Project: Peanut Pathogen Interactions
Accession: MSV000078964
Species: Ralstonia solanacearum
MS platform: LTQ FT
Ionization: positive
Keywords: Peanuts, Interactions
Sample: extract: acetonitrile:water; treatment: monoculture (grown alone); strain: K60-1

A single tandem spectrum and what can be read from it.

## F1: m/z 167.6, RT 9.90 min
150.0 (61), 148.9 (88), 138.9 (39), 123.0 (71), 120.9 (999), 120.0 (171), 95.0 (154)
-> Likely inorganic or metal-containing ion.
